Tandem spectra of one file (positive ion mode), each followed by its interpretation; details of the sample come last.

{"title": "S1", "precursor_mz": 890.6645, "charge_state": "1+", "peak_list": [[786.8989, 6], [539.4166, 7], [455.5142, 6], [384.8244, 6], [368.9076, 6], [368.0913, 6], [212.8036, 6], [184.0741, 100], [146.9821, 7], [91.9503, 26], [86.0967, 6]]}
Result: Likely the lipid PC 44:6 (C52H92NO8P, [M+H]+). A better scan would help confirm this. RT = 808 s CE 27.5.
Peak assignments: 86.0967 = C5H12N+; 184.0741 = C5H15NO4P+

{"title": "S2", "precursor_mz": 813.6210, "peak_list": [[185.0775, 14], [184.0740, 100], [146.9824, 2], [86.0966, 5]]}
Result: Lipid PC 38:3 (C46H86NO8P, [M+H]+); chains and positions are not fixed. What was isolated is the M+1 isotope of that ion. RT = 810 s CE 27.5.

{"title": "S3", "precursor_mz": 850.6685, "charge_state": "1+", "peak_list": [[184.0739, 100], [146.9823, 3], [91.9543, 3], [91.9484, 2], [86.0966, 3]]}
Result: Likely the lipid PC O-42:5 (C50H92NO7P, [M+H]+). RT = 811 s CE 27.5.
Peak assignments: 184.0739 = C5H15NO4P+

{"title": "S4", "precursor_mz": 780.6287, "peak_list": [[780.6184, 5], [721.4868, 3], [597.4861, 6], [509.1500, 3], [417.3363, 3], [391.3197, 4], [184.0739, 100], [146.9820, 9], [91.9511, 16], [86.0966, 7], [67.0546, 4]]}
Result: Tentatively the lipid PC O-38:3 (C46H88NO7P, [M+H-H2O]+). Another ion of the same compound would help confirm this. RT = 811 s CE 27.5.
Peak assignments: 86.0966 = C5H12N+; 184.0739 = C5H15NO4P+

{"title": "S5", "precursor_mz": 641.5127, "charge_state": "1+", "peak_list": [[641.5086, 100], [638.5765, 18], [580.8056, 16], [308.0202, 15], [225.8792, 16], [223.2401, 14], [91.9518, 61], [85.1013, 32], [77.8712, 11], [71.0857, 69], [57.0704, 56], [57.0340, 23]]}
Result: Fragments with one fitting formula: 85.1013 C6H13+, 71.0857 C5H11+, 57.0704 C4H9+, 57.0340 C3H5O+. RT = 811 s CE 27.5.

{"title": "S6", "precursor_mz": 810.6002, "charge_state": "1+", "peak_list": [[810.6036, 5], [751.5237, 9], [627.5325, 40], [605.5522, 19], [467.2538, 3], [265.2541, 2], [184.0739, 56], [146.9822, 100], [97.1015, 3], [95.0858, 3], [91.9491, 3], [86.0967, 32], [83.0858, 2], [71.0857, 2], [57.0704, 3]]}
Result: The ion is C44H86NNaO8P+. A better scan would help confirm this. RT = 813 s CE 27.5.
Peak assignments: 86.0967 = C5H12N+; 146.9822 = C2H5NaO4P+; 751.5237 = C41H77NaO8P+ (C3H9N lost); 810.6036 = C44H86NNaO8P+ precursor

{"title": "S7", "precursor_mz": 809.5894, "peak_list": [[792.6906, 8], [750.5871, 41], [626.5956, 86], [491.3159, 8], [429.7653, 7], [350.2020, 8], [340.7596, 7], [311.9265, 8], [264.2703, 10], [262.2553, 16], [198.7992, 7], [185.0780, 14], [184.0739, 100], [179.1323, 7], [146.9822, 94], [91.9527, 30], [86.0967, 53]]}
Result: Tentatively the lipid PC 38:5 (C46H82NO8P, [M+H]+). What was isolated is the M+1 isotope of that ion. The spectrum may be mixed. RT = 813 s CE 27.5.

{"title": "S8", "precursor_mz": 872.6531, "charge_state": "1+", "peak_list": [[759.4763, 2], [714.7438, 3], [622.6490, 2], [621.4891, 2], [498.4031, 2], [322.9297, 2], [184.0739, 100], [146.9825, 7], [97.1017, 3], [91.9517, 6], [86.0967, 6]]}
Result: Likely the lipid PC O-44:8 (C52H90NO7P, [M+H]+). A better scan would help confirm this. RT = 814 s CE 27.5.
Peak assignments: 86.0967 = C5H12N+; 184.0739 = C5H15NO4P+

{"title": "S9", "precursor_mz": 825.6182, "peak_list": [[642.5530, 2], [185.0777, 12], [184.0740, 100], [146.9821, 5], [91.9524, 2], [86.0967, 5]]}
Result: Tentative composition C47H87NO8P+. The spectrum may be mixed. RT = 814 s CE 27.5.

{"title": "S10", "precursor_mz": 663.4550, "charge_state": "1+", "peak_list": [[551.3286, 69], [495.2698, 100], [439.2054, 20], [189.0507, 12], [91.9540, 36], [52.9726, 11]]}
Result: Likely Tris(2,4-di-tert-butylphenyl)phosphate, CC(C)(C)c1ccc(OP(=O)(Oc2ccc(C(C)(C)C)cc2C(C)(C)C)Oc2ccc(C(C)(C)C)cc2C(C)(C)C)c(C(C)(C)C)c1 or a close isomer (C42H63O4P, [M+H]+). RT = 814 s CE 27.5.
Structure candidates for C42H63O4P [M+H]+, most likely first: Tris(2,4-di-tert-butylphenyl)phosphate, CC(C)(C)c1ccc(OP(=O)(Oc2ccc(C(C)(C)C)cc2C(C)(C)C)Oc2ccc(C(C)(C)C)cc2C(C)(C)C)c(C(C)(C)C)c1 38%; tris(3,5-ditert-butylphenyl) phosphate, CC(C)(C)c1cc(OP(=O)(Oc2cc(C(C)(C)C)cc(C(C)(C)C)c2)Oc2cc(C(C)(C)C)cc(C(C)(C)C)c2)cc(C(C)(C)C)c1 4%; none of these 58%
Peak assignments: 439.2054 = C26H32O4P+; 495.2698 = C30H40O4P+; 551.3286 = C34H48O4P+

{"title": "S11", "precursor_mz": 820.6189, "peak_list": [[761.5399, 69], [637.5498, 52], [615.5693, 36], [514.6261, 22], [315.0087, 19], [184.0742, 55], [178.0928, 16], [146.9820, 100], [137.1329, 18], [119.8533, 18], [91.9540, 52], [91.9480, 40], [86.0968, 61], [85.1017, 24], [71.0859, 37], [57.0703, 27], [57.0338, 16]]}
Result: Tentatively the lipid PC O-38:3 (C46H88NO7P, [M+Na]+). RT = 816 s CE 27.5.
Peak assignments: 57.0338 = C3H5O+; 57.0703 = C4H9+; 71.0859 = C5H11+; 85.1017 = C6H13+; 86.0968 = C5H12N+; 137.1329 = C10H17+; 146.9820 = C2H5NaO4P+

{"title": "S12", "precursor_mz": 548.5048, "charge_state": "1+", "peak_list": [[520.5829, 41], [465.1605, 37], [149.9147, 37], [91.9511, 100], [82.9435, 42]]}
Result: Likely inorganic or metal-containing ion. RT = 817 s CE 27.5.

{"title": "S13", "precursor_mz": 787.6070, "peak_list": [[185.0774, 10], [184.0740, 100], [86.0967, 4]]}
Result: The ion is C44H85NO8P+. Class: Glycerophospholipids. What was isolated is the M+1 isotope of that ion. RT = 820 s CE 27.5.

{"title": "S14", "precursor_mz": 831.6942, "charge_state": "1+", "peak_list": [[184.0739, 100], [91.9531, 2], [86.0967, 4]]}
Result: Tentative composition C47H96N2O7P+. A better scan would help confirm this. RT = 820 s CE 27.5.
Peak assignments: 86.0967 = C5H12N+; 184.0739 = C5H15NO4P+

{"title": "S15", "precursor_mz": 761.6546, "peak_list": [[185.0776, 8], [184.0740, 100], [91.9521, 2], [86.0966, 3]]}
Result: C43H90N2O6P+; most likely C43H89N2O6P as [M+H]+. No structure assigned. The spectrum may be mixed. RT = 820 s CE 27.5.
Peak assignments: 184.0740 = C5H15NO4P+

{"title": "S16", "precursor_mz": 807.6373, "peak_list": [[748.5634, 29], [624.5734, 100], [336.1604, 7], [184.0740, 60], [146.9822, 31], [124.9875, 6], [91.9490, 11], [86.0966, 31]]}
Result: Tentatively the lipid SM 40:2;O2 (C45H89N2O6P, [M+Na]+). RT = 821 s CE 27.5.
Peak assignments: 86.0966 = C5H12N+; 146.9822 = C2H5NaO4P+; 748.5634 = C42H80NNaO6P+ (C3H9N lost)

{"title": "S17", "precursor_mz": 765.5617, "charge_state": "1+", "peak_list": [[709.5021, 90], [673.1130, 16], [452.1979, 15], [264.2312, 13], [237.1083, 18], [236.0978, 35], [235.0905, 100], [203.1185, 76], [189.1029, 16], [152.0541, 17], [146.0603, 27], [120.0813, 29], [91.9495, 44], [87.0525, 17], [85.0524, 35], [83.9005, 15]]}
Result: Losses from the precursor: C4H8 to 709.5021. Fragments with one fitting formula: 120.0813 C8H10N+. Possible markers: 120.0813 (phenylalanine immonium). RT = 821 s CE 27.5.

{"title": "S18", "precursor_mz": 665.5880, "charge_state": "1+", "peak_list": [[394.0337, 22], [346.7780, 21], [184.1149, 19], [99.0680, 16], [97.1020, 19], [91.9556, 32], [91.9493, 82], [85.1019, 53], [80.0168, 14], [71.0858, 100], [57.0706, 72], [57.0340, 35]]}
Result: Fragments with one fitting formula: 97.1020 C7H13+, 85.1019 C6H13+, 71.0858 C5H11+, 57.0706 C4H9+, 57.0340 C3H5O+. RT = 821 s CE 27.5.

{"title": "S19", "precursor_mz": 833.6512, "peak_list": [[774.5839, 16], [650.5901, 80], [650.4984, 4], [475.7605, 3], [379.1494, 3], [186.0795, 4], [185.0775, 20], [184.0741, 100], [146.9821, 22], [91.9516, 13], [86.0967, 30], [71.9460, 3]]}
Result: Tentative composition C47H91N2NaO6P+. RT = 823 s CE 27.5.
Peak assignments: 86.0967 = C5H12N+; 650.4984 = C38H69NO5P+; 774.5839 = C44H82NNaO6P+ (C3H9N lost)

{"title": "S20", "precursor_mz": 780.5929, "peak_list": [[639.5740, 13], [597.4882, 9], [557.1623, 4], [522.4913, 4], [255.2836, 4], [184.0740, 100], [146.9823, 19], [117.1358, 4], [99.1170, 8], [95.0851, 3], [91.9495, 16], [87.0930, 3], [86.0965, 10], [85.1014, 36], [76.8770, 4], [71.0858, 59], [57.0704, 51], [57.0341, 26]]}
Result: Tentative composition C45H83NO7P+. RT = 823 s CE 27.5.
Peak assignments: 57.0341 = C3H5O+; 57.0704 = C4H9+; 71.0858 = C5H11+; 85.1014 = C6H13+; 86.0965 = C5H12N+; 99.1170 = C7H15+; 184.0740 = C5H15NO4P+; 522.4913 = C33H64NO3+; 639.5740 = C43H75O3+

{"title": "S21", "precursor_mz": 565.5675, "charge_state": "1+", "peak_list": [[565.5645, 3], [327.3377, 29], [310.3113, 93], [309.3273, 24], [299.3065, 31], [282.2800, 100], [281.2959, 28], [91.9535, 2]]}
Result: Likely N-[2-(hexadecanoylamino)ethyl]octadecanamide, CCCCCCCCCCCCCCCCCC(=O)NCCNC(=O)CCCCCCCCCCCCCCC or a close isomer (C36H72N2O2, [M+H]+). Class: Fatty Acyls. RT = 823 s CE 27.5.
Structure candidates for C36H72N2O2 [M+H]+, most likely first: N-[2-(hexadecanoylamino)ethyl]octadecanamide, CCCCCCCCCCCCCCCCCC(=O)NCCNC(=O)CCCCCCCCCCCCCCC 73%; none of these 27%
Peak assignments: 281.2959 = C18H37N2+; 282.2800 = C18H36NO+; 299.3065 = C18H39N2O+; 309.3273 = C20H41N2+; 310.3113 = C20H40NO+; 327.3377 = C20H43N2O+; 565.5645 = C36H73N2O2+ precursor

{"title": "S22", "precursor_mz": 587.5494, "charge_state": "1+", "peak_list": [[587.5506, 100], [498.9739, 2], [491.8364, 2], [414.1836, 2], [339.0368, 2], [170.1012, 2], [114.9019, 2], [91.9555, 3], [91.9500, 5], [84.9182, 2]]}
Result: The ion is C36H72N2NaO2+. Another ion of the same compound would help confirm this. RT = 823 s CE 27.5.

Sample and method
Sample origin: Mus musculus
Instrument: Thermo Q Exactive Orbitrap
Study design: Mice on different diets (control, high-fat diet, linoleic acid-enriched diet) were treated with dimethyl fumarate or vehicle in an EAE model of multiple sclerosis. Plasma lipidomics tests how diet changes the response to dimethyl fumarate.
Material: blood plasma
Treatment: dimethyl fumarate
Medium: linoleic acid-enriched diet
Sample metadata: sample source: Plasma; diet: LA
Data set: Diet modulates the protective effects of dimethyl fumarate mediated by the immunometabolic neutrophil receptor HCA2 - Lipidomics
